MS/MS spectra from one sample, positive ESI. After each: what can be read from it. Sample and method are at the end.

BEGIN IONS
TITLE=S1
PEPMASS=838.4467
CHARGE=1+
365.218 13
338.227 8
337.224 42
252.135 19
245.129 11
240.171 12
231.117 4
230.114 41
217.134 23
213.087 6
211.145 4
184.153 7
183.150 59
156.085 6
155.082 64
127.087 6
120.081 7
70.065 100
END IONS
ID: [M+H]+ of C41H59N9O10; a weak lead is CCC(C)C(NC(=O)C1CCCN1C(=O)CNC(=O)C1CCCN1C(=O)C(Cc1ccccc1)NC(=O)C1CCCN1)C(=O)N1CCCC1C(=O)NC(CC(N)=O)C(=O)O or something close to it. Estimated probability 0.51. Retention time: 256 s.
Possible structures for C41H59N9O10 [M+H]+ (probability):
CCC(C)C(NC(=O)C1CCCN1C(=O)CNC(=O)C1CCCN1C(=O)C(Cc1ccccc1)NC(=O)C1CCCN1)C(=O)N1CCCC1C(=O)NC(CC(N)=O)C(=O)O: 42%
CC(C)CC(NC(=O)C1CCCN1C(=O)CNC(=O)C1CCCN1C(=O)C(Cc1ccccc1)NC(=O)C1CCCN1)C(=O)N1CCCC1C(=O)NC(CC(N)=O)C(=O)O (in silico): 3%
not listed: 55%

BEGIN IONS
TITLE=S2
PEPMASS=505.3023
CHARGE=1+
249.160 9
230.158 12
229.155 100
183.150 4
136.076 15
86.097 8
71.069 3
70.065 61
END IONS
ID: [M+H]+ of C26H40N4O6; a weak lead is CCC(C)C(NC(=O)C1CCCN1C(=O)C(NC(=O)C(N)Cc1ccc(O)cc1)C(C)CC)C(=O)O or something close to it. Estimated probability 0.53. Retention time: 258 s.

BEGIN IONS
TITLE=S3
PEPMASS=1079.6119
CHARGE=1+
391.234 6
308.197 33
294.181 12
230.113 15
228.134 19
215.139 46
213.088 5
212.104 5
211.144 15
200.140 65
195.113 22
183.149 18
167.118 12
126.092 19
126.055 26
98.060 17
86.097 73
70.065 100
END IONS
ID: [M+H]+ of C49H82N12O15; a weak lead is CCC(C)C(NC(=O)C(N)CC(N)=O)C(=O)N1CCCC1C(=O)N1CCCC1C(=O)NC(CC(C)C)C(=O)NC(C(=O)NC(CCC(N)=O)C(=O)NC(C(=O)N1CCCC1C(=O)NC(C(=O)O)C(C)C)C(C)O)C(C)O or something close to it. Estimated probability 0.52. Retention time: 260 s.
Possible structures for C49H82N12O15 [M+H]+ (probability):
CCC(C)C(NC(=O)C(N)CC(N)=O)C(=O)N1CCCC1C(=O)N1CCCC1C(=O)NC(CC(C)C)C(=O)NC(C(=O)NC(CCC(N)=O)C(=O)NC(C(=O)N1CCCC1C(=O)NC(C(=O)O)C(C)C)C(C)O)C(C)O: 25%
not listed: 75%

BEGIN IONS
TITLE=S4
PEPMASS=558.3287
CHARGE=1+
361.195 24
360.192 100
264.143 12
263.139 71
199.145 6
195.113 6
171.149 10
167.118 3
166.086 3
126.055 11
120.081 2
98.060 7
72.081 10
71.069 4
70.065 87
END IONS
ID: Likely CC(C)C(N)C(=O)NC(C(=O)N1CCCC1C(=O)N1CCCC1C(=O)NC(Cc1ccccc1)C(=O)O)C(C)C or a close isomer (C29H43N5O6, [M+H]+). Estimated probability 0.79. Retention time: 263 s.
Possible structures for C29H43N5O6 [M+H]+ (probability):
CC(C)C(N)C(=O)NC(C(=O)N1CCCC1C(=O)N1CCCC1C(=O)NC(Cc1ccccc1)C(=O)O)C(C)C: 79%
not listed: 21%

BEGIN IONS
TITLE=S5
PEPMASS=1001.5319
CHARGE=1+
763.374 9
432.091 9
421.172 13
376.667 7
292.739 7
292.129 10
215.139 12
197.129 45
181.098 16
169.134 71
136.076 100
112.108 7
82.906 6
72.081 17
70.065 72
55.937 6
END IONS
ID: Fragment formulas: 197.129 C10H17N2O2+, 169.134 C9H17N2O+, 136.076 C8H10NO+, 70.065 C4H8N+. Likely CC(C)CC(NC(=O)C(NC(=O)C1CCCN1C(=O)C(CCC(=O)O)NC(=O)C(CCC(N)=O)NC(=O)C(N)Cc1ccc(O)cc1)C(C)C)C(=O)NCC(=O)N1CCCC1C(=O)NC(C(=O)O)C(C)C or a close isomer (C47H72N10O14, [M+H]+). Class: Carboxylic acids and derivatives. Estimated probability 0.70. Retention time: 267 s.
Possible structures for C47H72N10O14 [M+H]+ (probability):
CC(C)CC(NC(=O)C(NC(=O)C1CCCN1C(=O)C(CCC(=O)O)NC(=O)C(CCC(N)=O)NC(=O)C(N)Cc1ccc(O)cc1)C(C)C)C(=O)NCC(=O)N1CCCC1C(=O)NC(C(=O)O)C(C)C: 70%
not listed: 30%

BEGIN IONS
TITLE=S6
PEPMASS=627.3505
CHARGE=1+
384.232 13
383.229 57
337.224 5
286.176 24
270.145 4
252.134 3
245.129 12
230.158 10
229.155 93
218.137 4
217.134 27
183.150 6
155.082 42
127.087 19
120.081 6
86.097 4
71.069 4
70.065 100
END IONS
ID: Likely Isoleucine, L-prolyl-phenylalanyl-prolylglycyl-prolyl-, CCC(C)C(NC(=O)C1CCCN1C(=O)CNC(=O)C1CCCN1C(=O)C(Cc1ccccc1)NC(=O)C1CCCN1)C(=O)O or a close isomer (C32H46N6O7, [M+H]+). Class: Polypeptides. Estimated probability 0.74. Retention time: 271 s.
Possible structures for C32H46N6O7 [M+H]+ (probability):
Isoleucine, L-prolyl-phenylalanyl-prolylglycyl-prolyl-, CCC(C)C(NC(=O)C1CCCN1C(=O)CNC(=O)C1CCCN1C(=O)C(Cc1ccccc1)NC(=O)C1CCCN1)C(=O)O: 74%
not listed: 26%

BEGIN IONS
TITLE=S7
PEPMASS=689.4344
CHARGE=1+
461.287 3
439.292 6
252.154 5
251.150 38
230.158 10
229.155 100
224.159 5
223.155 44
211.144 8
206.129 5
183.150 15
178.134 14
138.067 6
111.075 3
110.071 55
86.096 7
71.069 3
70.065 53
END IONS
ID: [M+H]+ of C34H56N8O7; a weak lead is CC(C)CC(NC(=O)C1CCCN1C(=O)C(CC(C)C)NC(=O)C1CCCN1C(=O)C(CC(C)C)NC(=O)C(N)Cc1cnc[nH]1)C(=O)O or something close to it. Estimated probability 0.51. Retention time: 274 s.
Possible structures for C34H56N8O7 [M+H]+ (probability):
CC(C)CC(NC(=O)C1CCCN1C(=O)C(CC(C)C)NC(=O)C1CCCN1C(=O)C(CC(C)C)NC(=O)C(N)Cc1cnc[nH]1)C(=O)O: 31%
CC(C)CC(N)C(=O)NC(Cc1cnc[nH]1)C(=O)NC(CC(C)C)C(=O)N1CCCC1C(=O)NC(CC(C)C)C(=O)N1CCCC1C(=O)O: 4%
not listed: 65%

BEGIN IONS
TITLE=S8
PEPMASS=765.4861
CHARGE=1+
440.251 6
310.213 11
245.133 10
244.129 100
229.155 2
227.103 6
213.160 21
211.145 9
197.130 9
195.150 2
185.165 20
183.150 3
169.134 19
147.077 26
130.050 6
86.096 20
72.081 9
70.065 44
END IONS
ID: Main product ions: 244.129 C10H18N3O4+, 213.160 C11H21N2O2+, 185.165 C10H21N2O+, 147.077 C5H11N2O3+, 86.096 C5H12N+, 70.065 C4H8N+. Ion C37H65N8O9+, likely [M+H]+ of C37H64N8O9; structure open. Estimated probability 0.76. Retention time: 275 s.

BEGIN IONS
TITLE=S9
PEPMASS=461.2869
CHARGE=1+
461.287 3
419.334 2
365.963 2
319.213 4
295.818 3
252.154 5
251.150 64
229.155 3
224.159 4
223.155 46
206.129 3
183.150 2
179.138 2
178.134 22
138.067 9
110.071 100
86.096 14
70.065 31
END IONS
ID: Low-mass fragments fit 110.071 C5H8N3+, 86.096 C5H12N+, 70.065 C4H8N+. Possible markers: 110.071 (histidine immonium), 70.065 (proline immonium). No confident formula. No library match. Retention time: 275 s.

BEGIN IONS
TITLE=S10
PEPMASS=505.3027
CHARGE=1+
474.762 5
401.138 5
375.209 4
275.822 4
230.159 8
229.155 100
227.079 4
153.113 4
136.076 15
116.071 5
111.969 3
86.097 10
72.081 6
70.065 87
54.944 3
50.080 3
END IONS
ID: [M+H]+ of C26H40N4O6; a weak lead is CCC(C)C(NC(=O)C1CCCN1C(=O)C(NC(=O)C(N)Cc1ccc(O)cc1)C(C)CC)C(=O)O or something close to it. Estimated probability 0.53. Retention time: 284 s.

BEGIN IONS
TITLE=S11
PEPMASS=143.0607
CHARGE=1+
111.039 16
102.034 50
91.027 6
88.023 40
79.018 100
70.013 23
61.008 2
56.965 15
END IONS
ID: Low-mass fragments fit 102.034 C7H4N+. No confident formula. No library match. Retention time: 286 s.

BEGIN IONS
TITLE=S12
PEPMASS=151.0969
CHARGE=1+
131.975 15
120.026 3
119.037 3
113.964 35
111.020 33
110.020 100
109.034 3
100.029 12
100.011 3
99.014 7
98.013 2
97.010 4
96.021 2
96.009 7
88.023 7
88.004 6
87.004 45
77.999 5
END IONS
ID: Ion formula probably C6H15O4+. Some main peaks are unassigned, so the spectrum may be mixed. Retention time: 288 s.

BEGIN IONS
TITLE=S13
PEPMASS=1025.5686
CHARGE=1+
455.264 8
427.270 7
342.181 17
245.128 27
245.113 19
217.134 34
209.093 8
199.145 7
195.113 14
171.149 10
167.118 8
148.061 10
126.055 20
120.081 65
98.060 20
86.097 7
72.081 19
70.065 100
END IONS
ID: Fragments: 245.128 C14H17N2O2+, 217.134 C13H17N2O+, 126.055 C6H8NO2+, 120.081 C8H10N+, 98.060 C5H8NO+, 70.065 C4H8N+. Ion formula probably C50H77N10O13+. Estimated probability 0.75. Retention time: 292 s.

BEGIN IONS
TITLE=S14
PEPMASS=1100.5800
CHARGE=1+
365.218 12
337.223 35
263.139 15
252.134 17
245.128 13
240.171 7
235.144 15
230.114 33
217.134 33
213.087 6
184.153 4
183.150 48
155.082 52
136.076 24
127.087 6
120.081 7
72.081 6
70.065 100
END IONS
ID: Main product ions: 230.114 C9H16N3O4+, 217.134 C13H17N2O+, 183.150 C10H19N2O+, 155.082 C7H11N2O2+, 136.076 C8H10NO+, 70.065 C4H8N+. [M+H]+ of C55H77N11O13; a weak lead is CCC(C)C(NC(=O)C1CCCN1C(=O)CNC(=O)C1CCCN1C(=O)C(Cc1ccccc1)NC(=O)C1CCCN1C(=O)C(Cc1ccc(O)cc1)NC(=O)C(N)C(C)C)C(=O)N1CCCC1C(=O)NC(CC(N)=O)C(=O)O or something close to it. Class: Carboxylic acids and derivatives. Estimated probability 0.56. Retention time: 292 s.
Possible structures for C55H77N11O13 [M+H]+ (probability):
CCC(C)C(NC(=O)C1CCCN1C(=O)CNC(=O)C1CCCN1C(=O)C(Cc1ccccc1)NC(=O)C1CCCN1C(=O)C(Cc1ccc(O)cc1)NC(=O)C(N)C(C)C)C(=O)N1CCCC1C(=O)NC(CC(N)=O)C(=O)O: 56%
not listed: 44%

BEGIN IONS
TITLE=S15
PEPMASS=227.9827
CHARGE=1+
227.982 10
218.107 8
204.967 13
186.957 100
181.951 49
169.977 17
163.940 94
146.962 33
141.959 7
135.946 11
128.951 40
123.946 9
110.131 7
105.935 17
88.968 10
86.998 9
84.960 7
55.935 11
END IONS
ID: Likely inorganic or metal-containing ion. Estimated probability 0.80. Retention time: 296 s.

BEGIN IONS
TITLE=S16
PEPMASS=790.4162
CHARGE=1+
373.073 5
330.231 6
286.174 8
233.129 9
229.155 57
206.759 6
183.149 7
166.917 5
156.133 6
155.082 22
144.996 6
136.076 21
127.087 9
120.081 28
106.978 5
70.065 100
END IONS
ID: [M+H]+ of C41H55N7O9; a weak lead is CCC(C)C(NC(=O)C1CCCN1C(=O)CNC(=O)C1CCCN1C(=O)C(Cc1ccccc1)NC(=O)C1CCCN1C(=O)C(N)Cc1ccc(O)cc1)C(=O)O or something close to it. Estimated probability 0.68. Retention time: 298 s.
Possible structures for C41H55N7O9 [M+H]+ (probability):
CCC(C)C(NC(=O)C1CCCN1C(=O)CNC(=O)C1CCCN1C(=O)C(Cc1ccccc1)NC(=O)C1CCCN1C(=O)C(N)Cc1ccc(O)cc1)C(=O)O: 68%
CC(C)CC(NC(=O)C1CCCN1C(=O)CNC(=O)C1CCCN1C(=O)C(Cc1ccccc1)NC(=O)C1CCCN1C(=O)C(N)Cc1ccc(O)cc1)C(=O)O (in silico): 3%
not listed: 29%

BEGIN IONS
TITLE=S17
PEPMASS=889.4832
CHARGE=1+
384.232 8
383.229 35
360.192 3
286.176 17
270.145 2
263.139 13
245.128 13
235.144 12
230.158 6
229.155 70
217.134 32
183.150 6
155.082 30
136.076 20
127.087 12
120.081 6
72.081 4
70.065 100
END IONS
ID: Main product ions: 229.155 C11H21N2O3+, 217.134 C13H17N2O+, 70.065 C4H8N+. [M+H]+ of C46H64N8O10; a weak lead is CCC(C)C(NC(=O)C1CCCN1C(=O)CNC(=O)C1CCCN1C(=O)C(Cc1ccccc1)NC(=O)C1CCCN1C(=O)C(Cc1ccc(O)cc1)NC(=O)C(N)C(C)C)C(=O)O or something close to it. Class: Carboxylic acids and derivatives. Estimated probability 0.52. Retention time: 308 s.
Possible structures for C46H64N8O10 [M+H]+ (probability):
CCC(C)C(NC(=O)C1CCCN1C(=O)CNC(=O)C1CCCN1C(=O)C(Cc1ccccc1)NC(=O)C1CCCN1C(=O)C(Cc1ccc(O)cc1)NC(=O)C(N)C(C)C)C(=O)O: 23%
CCC(C)C(NC(=O)C1CCCN1C(=O)CNC(=O)C1CCCN1C(=O)C(Cc1ccccc1)NC(=O)C1CCCN1C(=O)C(NC(=O)C(N)Cc1ccc(O)cc1)C(C)C)C(=O)O (in silico): 3%
not listed: 74%

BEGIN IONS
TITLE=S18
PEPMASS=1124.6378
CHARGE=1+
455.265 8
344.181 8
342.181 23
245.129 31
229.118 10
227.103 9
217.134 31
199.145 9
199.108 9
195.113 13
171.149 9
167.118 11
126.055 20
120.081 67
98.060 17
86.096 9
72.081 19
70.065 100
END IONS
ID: Low-mass fragments fit 126.055 C6H8NO2+, 120.081 C8H10N+, 70.065 C4H8N+. Possible markers: 120.081 (phenylalanine immonium), 70.065 (proline immonium). No confident formula. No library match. Retention time: 311 s.

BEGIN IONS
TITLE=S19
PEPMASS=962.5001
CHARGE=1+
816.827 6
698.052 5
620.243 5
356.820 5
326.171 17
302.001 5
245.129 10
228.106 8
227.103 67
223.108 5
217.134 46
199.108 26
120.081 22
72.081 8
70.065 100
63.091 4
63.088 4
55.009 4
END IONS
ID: Ion C48H68N9O12+, likely [M+H]+ of C48H67N9O12; structure open. Estimated probability 0.90. Retention time: 315 s.
Possible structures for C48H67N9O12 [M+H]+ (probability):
CC(NC(=O)C(N)C(C)C)C(=O)N1CCCC1C(=O)NC(Cc1ccccc1)C(=O)N1CCCC1C(=O)NC(CCC(=O)O)C(=O)NC(C(=O)NC(Cc1ccccc1)C(=O)NCC(=O)O)C(C)C (in silico): 10%
not listed: 90%

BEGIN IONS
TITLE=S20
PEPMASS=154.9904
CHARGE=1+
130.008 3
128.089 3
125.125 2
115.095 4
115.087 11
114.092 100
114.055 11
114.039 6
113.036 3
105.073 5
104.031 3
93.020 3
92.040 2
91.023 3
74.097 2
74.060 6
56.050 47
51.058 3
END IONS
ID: No confident formula. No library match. Retention time: 326 s.

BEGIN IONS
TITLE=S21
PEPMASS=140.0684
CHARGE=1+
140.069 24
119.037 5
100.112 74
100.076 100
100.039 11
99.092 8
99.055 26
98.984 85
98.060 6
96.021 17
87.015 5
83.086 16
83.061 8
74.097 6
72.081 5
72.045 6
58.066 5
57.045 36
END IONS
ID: Ion formula probably C5H11NNaO2+. Some main peaks are unassigned, so the spectrum may be mixed. Retention time: 326 s.

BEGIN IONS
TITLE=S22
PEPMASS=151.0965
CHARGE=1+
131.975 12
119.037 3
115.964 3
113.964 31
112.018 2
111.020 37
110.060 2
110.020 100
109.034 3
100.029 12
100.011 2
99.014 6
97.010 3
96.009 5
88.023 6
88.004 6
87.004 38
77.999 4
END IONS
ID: Ion formula probably C6H15O4+. Some main peaks are unassigned, so the spectrum may be mixed. Retention time: 333 s.

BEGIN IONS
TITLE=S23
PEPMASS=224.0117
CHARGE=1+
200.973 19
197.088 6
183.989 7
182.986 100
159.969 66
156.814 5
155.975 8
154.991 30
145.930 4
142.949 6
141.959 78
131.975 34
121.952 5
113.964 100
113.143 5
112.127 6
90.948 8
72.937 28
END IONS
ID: Likely inorganic or metal-containing ion. Estimated probability 0.80. Retention time: 336 s.

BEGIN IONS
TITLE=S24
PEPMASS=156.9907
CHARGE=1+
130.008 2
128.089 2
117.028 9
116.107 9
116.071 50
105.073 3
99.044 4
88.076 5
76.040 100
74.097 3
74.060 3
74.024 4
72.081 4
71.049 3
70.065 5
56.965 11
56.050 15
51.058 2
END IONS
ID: No confident formula. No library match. Retention time: 340 s.

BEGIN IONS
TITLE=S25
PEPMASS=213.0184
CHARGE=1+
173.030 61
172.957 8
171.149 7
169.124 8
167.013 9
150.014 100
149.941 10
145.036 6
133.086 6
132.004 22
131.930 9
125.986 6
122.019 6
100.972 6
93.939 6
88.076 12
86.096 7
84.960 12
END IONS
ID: No confident formula. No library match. Retention time: 347 s.

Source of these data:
Species: Staphylococcus aureus
MS platform: Q Exactive
Preparation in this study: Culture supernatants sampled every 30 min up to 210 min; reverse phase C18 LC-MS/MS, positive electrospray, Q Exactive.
Medium: cation-adjusted Mueller-Hinton broth
Material: culture supernatant
Time: 060 min
Method: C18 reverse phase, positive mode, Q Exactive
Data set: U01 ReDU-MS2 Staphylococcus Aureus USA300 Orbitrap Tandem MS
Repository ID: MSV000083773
